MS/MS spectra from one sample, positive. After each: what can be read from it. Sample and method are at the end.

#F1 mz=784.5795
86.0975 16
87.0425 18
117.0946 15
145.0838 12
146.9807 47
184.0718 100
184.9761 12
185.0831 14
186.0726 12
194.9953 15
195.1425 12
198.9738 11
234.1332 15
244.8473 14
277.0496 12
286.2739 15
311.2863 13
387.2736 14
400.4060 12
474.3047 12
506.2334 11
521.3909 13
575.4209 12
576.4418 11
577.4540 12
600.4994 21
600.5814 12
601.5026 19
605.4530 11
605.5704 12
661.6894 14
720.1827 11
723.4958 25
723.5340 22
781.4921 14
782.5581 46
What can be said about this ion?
A weak lead: PC 36:3, C44H82NO8P, [M+H]+. Retention time: 11.8 min.

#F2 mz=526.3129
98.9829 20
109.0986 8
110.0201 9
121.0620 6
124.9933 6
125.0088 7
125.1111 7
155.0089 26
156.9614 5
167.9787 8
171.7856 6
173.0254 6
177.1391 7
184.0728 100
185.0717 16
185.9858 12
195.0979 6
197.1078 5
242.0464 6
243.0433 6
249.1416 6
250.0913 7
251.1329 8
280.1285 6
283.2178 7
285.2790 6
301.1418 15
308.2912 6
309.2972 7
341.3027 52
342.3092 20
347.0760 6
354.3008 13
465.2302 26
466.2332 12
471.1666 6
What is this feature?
A weak lead: LPS 18:0, C24H48NO9P, [M+H]+. This scan alone may not settle the call. Retention time: 7.3 min.
Peak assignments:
  354.3008 = C21H40NO3+ (loss of C3H9O6P)
  341.3027 = C21H41O3+ (loss of C3H8NO6P)
  301.1418 = C11H26O7P+
  285.2790 = C18H37O2+
  125.0088 = C2H5O6+

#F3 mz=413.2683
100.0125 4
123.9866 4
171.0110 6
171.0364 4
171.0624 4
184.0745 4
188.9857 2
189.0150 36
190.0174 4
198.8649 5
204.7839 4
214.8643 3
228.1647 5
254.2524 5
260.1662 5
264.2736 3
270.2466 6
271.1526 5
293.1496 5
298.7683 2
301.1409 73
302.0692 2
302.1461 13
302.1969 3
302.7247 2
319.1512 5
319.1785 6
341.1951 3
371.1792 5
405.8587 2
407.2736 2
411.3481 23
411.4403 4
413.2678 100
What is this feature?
[M+Na]+ of C24H38O4; a weak lead is Dioctyl Phthalate, CCCCCCCCOC(=O)c1ccccc1C(=O)OCCCCCCCC or something close to it. Class: Benzene and substituted derivatives. Retention time: 9.8 min.
Peak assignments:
  413.2678 = precursor
  301.1409 = C16H22NaO4+ (loss of C8H16)
  189.0150 = C8H6NaO4+
  171.0624 = C6H12NaO4+
Possible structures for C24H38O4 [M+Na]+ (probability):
  Dioctyl Phthalate, CCCCCCCCOC(=O)c1ccccc1C(=O)OCCCCCCCC, p=0.58
  Diisooctyl phthalate, CC(C)CCCCCOC(=O)c1ccccc1C(=O)OCCCCCC(C)C, p=0.05
  none of these, p=0.37

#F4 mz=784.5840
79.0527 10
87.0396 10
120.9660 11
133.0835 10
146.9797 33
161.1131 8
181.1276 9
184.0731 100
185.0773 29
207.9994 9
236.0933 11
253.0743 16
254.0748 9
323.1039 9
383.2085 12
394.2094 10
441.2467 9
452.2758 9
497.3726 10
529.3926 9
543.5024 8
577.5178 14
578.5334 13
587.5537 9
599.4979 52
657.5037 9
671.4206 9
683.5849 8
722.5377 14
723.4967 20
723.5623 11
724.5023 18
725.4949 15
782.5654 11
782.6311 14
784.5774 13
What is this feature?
Likely the lipid PC 36:3 (C44H82NO8P, [M+H]+). Retention time: 11.0 min.

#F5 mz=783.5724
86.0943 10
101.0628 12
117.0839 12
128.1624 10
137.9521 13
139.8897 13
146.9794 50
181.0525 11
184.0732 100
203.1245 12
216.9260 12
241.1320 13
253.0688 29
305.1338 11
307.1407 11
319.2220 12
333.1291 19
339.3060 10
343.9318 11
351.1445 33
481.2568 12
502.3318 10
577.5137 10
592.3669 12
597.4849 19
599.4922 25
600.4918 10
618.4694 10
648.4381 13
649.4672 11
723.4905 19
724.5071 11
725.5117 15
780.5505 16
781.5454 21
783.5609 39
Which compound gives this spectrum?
Ion formula probably C44H81NO8P+. What was isolated is the M+1 isotope of that ion. Retention time: 11.2 min.

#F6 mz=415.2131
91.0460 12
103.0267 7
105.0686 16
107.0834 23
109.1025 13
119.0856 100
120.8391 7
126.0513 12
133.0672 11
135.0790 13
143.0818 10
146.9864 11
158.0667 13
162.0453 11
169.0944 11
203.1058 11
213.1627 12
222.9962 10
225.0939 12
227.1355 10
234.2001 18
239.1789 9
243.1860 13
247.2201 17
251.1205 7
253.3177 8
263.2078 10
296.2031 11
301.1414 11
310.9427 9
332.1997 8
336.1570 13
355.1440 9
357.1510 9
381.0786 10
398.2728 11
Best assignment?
Ion formula probably C24H31O6+. Retention time: 6.7 min.

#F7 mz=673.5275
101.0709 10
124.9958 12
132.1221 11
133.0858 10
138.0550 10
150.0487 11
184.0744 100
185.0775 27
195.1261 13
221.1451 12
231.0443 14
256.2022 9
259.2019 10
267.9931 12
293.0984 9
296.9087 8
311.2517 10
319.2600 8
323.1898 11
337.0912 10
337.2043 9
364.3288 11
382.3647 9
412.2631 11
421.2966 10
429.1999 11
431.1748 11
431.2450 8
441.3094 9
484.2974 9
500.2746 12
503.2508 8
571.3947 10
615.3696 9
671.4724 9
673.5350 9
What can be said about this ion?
Ion C37H74N2O6P+, likely [M+H]+ of C37H73N2O6P; structure open. Class: Sphingolipids. Retention time: 9.1 min.
Peak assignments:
  441.3094 = C20H46N2O6P+
  259.2019 = C13H27N2O3+
  138.0550 = C7H8NO2+
  101.0709 = C4H9N2O+

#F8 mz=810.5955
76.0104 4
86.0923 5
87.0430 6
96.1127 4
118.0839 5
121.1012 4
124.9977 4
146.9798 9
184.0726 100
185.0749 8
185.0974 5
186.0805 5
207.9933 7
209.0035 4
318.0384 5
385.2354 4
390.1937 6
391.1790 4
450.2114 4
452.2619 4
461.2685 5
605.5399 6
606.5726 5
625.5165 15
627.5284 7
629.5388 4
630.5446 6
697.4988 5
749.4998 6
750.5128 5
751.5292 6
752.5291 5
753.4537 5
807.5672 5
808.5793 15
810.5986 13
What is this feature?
Ion C46H85NO8P+, likely [M+H]+ of C46H84NO8P; structure open. Class: Glycerophospholipids. Retention time: 9.2 min.
Peak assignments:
  810.5986 = precursor
  751.5292 = C43H76O8P+ (loss of C3H9N)
  697.4988 = C43H70O5P+ (loss of C3H15NO3)
  630.5446 = C40H72NO4+ (loss of C6H13O4P)
  121.1012 = C9H13+
  87.0430 = C4H7O2+

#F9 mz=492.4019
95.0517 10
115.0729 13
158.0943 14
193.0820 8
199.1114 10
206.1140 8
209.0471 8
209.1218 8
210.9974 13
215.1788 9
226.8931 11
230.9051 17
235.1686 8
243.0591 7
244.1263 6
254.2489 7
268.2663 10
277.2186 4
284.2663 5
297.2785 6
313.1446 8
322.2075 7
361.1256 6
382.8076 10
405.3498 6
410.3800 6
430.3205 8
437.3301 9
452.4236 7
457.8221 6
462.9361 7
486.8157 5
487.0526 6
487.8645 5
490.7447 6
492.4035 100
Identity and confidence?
The ion is C28H55NNaO4+. Another ion of the same compound would help confirm this. Retention time: 9.5 min.

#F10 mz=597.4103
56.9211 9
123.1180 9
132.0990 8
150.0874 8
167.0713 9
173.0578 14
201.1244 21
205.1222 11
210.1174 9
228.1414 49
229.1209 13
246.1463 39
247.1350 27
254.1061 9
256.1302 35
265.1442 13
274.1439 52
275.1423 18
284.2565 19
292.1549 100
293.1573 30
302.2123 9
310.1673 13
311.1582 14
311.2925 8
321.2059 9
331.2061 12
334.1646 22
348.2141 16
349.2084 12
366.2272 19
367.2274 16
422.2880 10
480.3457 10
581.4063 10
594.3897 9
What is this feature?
Ion formula probably C30H58N2NaO8+. Retention time: 9.0 min.
Peak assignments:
  422.2880 = C22H41NNaO5+ (loss of C8H17NO3)
  349.2084 = C17H30N2NaO4+
  348.2141 = C18H31NNaO4+
  321.2059 = C19H29O4+
  311.2925 = C20H39O2+
  302.2123 = C19H28NO2+
  292.1549 = C16H22NO4+
  284.2565 = C17H34NO2+
  275.1423 = C20H19O+
  274.1439 = C16H20NO3+
  265.1442 = C15H21O4+
  247.1350 = C18H17N+•
  246.1463 = C13H21NNaO2+
  205.1222 = C13H17O2+
  201.1244 = C12H18NaO+

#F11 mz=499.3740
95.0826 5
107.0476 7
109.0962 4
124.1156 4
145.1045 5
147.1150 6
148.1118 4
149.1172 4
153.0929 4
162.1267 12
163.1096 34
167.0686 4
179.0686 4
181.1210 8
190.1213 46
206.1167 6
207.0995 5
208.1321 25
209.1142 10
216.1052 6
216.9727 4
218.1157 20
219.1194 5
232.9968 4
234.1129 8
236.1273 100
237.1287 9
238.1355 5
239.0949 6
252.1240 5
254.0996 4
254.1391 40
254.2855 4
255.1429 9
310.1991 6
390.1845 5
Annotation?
Ion formula probably C27H51N2O6+. Retention time: 8.8 min.
Peak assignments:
  310.1991 = C17H28NO4+ (loss of C10H23NO2)
  254.1391 = C13H20NO4+
  252.1240 = C13H18NO4+
  236.1273 = C13H18NO3+
  234.1129 = C13H16NO3+
  209.1142 = C7H17N2O5+
  208.1321 = C12H18NO2+
  206.1167 = C12H16NO2+
  190.1213 = C12H16NO+
  181.1210 = C11H17O2+
  162.1267 = C11H16N+

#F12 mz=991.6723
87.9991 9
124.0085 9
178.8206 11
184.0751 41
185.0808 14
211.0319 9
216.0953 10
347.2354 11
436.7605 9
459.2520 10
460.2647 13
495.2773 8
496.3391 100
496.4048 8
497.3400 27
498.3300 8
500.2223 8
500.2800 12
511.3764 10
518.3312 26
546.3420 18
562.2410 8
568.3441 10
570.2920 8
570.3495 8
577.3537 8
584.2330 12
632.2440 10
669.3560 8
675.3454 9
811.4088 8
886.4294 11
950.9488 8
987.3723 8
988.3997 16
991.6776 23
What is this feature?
The ion is C48H101N2O14P2+. This scan alone may not settle the call. Retention time: 6.7 min.
Peak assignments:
  991.6776 = precursor
  546.3420 = C24H53NO10P+
  500.2800 = C32H38NO4+

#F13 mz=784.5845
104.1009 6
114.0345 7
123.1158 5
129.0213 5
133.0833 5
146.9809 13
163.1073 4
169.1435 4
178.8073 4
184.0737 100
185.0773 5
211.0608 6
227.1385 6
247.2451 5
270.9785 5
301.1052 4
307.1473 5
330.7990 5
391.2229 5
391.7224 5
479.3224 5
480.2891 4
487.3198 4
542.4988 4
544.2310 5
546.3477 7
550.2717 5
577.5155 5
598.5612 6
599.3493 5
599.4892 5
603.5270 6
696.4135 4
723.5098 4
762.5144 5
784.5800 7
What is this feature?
Likely the lipid PC 36:3 (C44H82NO8P, [M+H]+). Retention time: 7.5 min.
Peak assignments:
  784.5800 = precursor
  577.5155 = C37H69O4+
  487.3198 = C26H48O6P+
  391.2229 = C19H36O6P+
  307.1473 = C24H19+
  211.0608 = C10H11O5+
  123.1158 = C9H15+

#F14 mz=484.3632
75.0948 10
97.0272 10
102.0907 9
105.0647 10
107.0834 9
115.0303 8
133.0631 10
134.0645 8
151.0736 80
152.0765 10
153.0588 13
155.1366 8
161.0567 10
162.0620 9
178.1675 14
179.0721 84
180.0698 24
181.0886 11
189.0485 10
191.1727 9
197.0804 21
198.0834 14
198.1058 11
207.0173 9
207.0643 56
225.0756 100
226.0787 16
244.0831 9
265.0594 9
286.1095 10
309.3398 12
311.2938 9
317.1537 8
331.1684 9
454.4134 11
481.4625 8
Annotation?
Ion formula probably C27H50NO6+. Retention time: 9.3 min.
Peak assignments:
  311.2938 = C20H39O2+ (loss of C7H11NO4)
  225.0756 = C11H13O5+
  207.0643 = C11H11O4+
  197.0804 = C10H13O4+
  181.0886 = C13H11N+•
  179.0721 = C13H9N+•
  102.0907 = C5H12NO+

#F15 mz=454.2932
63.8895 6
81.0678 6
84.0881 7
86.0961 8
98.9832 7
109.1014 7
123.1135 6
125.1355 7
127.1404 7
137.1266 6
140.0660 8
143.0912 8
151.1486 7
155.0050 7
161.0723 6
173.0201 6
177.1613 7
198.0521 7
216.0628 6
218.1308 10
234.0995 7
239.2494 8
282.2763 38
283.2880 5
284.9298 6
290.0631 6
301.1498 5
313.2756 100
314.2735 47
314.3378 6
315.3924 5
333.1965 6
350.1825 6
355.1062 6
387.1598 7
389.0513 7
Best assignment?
The ion is C21H45NO7P+. Retention time: 6.7 min.

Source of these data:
Source: Homo sapiens
MS platform: maXis
Study design: Sputum samples were collected from a single non-cystic fibrosis patient at several time points. The design is a longitudinal series with three injections per time point, plus blanks.
Run details: material: sputum; time: day -71; method: maXis; clinical group: non-cystic fibrosis
Project: Rapid Response non-CF1
Keywords: sputum
